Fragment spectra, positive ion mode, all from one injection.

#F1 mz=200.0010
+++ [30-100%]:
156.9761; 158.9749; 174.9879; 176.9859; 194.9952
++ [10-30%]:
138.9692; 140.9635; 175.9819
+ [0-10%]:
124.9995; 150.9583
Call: Likely inorganic or metal-containing ion. Confidence 0.80. tR 2.2 min.

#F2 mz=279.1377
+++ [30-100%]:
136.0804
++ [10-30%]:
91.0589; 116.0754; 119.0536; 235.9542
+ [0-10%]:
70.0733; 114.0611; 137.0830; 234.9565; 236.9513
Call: Tentative composition C14H19N2O4+. A better scan would help confirm this. Some main peaks are unassigned, so the spectrum may be mixed. tR 1.5 min.

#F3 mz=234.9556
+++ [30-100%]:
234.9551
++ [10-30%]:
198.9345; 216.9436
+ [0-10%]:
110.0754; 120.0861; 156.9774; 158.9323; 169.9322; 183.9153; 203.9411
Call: Likely inorganic or metal-containing ion. Confidence 0.80. tR 2.1 min.

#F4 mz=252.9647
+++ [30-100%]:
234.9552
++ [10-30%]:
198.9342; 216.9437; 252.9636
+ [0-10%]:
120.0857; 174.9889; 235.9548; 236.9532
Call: Likely inorganic or metal-containing ion. Confidence 0.80. tR 1.9 min.

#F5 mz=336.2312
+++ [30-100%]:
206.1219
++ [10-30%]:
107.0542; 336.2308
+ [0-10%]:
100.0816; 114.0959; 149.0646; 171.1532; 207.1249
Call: Tentative composition C18H30N3O3+. A better scan would help confirm this. Some main peaks are unassigned, so the spectrum may be mixed. tR 2.7 min.

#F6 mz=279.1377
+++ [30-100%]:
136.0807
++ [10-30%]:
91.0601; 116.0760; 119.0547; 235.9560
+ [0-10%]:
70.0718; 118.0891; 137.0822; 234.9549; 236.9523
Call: Tentative composition C14H19N2O4+. A better scan would help confirm this. Some main peaks are unassigned, so the spectrum may be mixed. tR 1.6 min.

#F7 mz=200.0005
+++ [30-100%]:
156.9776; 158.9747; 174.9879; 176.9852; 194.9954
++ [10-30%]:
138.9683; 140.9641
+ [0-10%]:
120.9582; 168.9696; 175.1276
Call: Likely inorganic or metal-containing ion. Confidence 0.80. tR 2.0 min.

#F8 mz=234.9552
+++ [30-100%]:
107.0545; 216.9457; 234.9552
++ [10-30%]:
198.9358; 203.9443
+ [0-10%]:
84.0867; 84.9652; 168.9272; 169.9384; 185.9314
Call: Likely inorganic or metal-containing ion. Confidence 0.80. tR 1.6 min.

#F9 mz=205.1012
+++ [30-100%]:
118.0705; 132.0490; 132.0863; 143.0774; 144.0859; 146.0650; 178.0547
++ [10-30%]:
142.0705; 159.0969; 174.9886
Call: Likely formula C11H12N2O2 ([M+H]+, ion C11H13N2O2+). Some main peaks are unassigned, so the spectrum may be mixed. tR 2.3 min.

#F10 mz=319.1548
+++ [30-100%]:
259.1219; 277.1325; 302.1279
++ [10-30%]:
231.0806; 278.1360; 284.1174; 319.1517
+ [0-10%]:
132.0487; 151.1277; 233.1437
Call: Tentative composition C14H19N6O3+. A better scan would help confirm this. Confidence 0.69. tR 2.9 min.

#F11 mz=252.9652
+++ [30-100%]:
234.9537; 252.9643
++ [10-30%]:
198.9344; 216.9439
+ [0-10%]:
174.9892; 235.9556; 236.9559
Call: Likely inorganic or metal-containing ion. Confidence 0.80. tR 2.0 min.

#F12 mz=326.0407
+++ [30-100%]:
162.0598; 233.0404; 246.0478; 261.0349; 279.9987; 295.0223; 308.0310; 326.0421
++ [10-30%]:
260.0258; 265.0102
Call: Likely Urothion, CSc1c(C(O)CO)sc2nc3nc(N)[nH]c(=O)c3nc12 (C11H11N5O3S2, [M+H]+). tR 2.7 min.

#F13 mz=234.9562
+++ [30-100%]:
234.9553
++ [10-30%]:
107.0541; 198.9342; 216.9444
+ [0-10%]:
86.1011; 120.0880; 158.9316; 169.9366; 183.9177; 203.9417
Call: Likely inorganic or metal-containing ion. Confidence 0.80. tR 1.4 min.

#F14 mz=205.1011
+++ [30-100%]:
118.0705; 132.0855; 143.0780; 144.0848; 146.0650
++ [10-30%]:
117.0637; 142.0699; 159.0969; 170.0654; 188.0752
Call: Likely formula C11H12N2O2 ([M+H]+, ion C11H13N2O2+). Some main peaks are unassigned, so the spectrum may be mixed. tR 1.5 min.

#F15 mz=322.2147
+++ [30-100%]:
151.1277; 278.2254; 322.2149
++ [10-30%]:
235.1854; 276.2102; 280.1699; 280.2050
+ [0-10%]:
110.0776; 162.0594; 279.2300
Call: Losses from the precursor: C2H2O to 280.2050, CO2 to 278.2254, CH2O2 to 276.2102. tR 2.8 min.

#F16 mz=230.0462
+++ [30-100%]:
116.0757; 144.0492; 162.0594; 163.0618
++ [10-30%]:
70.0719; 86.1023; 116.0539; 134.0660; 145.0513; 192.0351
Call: Likely formula C7H13NO4S ([M+Na]+, ion C7H13NNaO4S+). Class: Carboxylic acids and derivatives. This ion alone may not settle the call. Confidence 0.78. tR 2.6 min.

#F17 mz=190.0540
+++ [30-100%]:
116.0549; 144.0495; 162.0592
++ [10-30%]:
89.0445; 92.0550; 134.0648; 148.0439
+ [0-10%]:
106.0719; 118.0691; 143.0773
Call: Likely metal adduct ion. Confidence 0.68. tR 2.6 min.

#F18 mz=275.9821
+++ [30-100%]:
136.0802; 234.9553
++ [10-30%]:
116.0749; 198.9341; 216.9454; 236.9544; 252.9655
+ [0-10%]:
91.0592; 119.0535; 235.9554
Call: Likely inorganic or metal-containing ion. Confidence 0.80. tR 1.9 min.

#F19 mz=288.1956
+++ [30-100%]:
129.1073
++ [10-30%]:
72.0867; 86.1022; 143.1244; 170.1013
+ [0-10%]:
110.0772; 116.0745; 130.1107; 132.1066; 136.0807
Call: Likely formula C13H25N3O4 ([M+H]+, ion C13H26N3O4+). Some main peaks are unassigned, so the spectrum may be mixed. tR 2.9 min.

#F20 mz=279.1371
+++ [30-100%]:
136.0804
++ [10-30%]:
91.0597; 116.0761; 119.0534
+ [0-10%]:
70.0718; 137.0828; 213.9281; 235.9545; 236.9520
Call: Tentative composition C14H19N2O4+. A better scan would help confirm this. Some main peaks are unassigned, so the spectrum may be mixed. tR 1.6 min.

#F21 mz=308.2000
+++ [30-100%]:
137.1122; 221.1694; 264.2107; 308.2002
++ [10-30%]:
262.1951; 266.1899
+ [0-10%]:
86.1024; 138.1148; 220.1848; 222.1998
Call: Tentative composition C16H26N3O3+. A better scan would help confirm this. tR 2.5 min.

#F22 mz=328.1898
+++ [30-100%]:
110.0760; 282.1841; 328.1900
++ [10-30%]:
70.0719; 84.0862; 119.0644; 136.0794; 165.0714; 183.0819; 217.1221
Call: Likely formula C15H25N3O5 ([M+H]+, ion C15H26N3O5+). A better scan would help confirm this. Confidence 0.70. tR 2.5 min.

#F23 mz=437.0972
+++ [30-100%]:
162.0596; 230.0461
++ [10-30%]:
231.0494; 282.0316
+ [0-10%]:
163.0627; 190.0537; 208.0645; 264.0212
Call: Tentative composition C20H18N2NaO8+. Confidence 0.87. tR 2.7 min.

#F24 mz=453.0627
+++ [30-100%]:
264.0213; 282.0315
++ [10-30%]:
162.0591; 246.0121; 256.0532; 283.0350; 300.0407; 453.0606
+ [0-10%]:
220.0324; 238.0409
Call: Formula candidates: C18H17N2O10S+ 0.24. tR 2.7 min.

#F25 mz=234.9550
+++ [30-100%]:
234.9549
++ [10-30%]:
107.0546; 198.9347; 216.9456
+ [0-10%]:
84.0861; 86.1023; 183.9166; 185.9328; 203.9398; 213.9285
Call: Likely inorganic or metal-containing ion. Confidence 0.80. tR 1.3 min.

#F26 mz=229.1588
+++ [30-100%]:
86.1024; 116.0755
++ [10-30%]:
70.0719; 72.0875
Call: Tentative composition C16H21O+. Possibly formed in the source. Some main peaks are unassigned, so the spectrum may be mixed. tR 2.3 min.

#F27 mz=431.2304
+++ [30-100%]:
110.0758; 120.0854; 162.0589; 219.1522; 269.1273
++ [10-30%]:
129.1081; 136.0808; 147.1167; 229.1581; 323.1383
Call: Unknown. tR 2.8 min.

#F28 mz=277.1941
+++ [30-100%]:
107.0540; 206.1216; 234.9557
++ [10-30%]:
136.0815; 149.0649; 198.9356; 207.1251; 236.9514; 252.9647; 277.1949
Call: No confident match or formula. tR 2.4 min.

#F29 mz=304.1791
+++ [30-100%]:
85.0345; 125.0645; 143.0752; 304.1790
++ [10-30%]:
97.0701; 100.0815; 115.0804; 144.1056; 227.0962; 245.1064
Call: The ion is C14H26NO6+. Some main peaks are unassigned, so the spectrum may be mixed. tR 2.4 min.

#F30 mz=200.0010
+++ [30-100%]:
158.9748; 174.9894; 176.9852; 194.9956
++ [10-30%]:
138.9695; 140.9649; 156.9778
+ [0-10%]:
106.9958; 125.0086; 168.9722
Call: Likely inorganic or metal-containing ion. Confidence 0.80. tR 1.7 min.

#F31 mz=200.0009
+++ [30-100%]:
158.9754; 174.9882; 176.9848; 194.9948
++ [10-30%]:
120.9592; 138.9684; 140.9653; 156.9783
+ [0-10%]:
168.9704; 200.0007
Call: Likely inorganic or metal-containing ion. Confidence 0.80. tR 2.1 min.

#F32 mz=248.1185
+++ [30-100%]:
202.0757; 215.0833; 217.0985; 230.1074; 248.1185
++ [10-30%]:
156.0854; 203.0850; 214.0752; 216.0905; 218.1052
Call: Losses from the precursor: H2O to 230.1074, C2H6O to 202.0757. tR 2.5 min.

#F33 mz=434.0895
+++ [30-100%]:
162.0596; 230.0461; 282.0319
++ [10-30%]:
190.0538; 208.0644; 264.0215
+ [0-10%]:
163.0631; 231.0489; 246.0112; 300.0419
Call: Formula candidates: C15H20N3O10S+ 0.29. tR 2.7 min.

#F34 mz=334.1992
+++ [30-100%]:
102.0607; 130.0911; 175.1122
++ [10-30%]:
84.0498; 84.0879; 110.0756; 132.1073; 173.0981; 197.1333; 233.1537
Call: Formula candidates: C16H33NO2PS+ 0.12. tR 2.4 min.

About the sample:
Organism or sample type: Mus musculus
MS platform: impact
Study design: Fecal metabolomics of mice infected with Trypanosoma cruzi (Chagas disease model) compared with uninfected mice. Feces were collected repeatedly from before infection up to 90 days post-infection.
Health: Chagas disease (infected)
Treatment: Trypanosoma cruzi infection (CL+Luc)
Time: day 0 post-infection
Method: LC-MS C18 positive ESI, maXis Impact
Latitude and longitude as deposited: 32.84 N, 117.26 W
Material: feces
Extract: 50% methanol
Infection phase: pre
Accession: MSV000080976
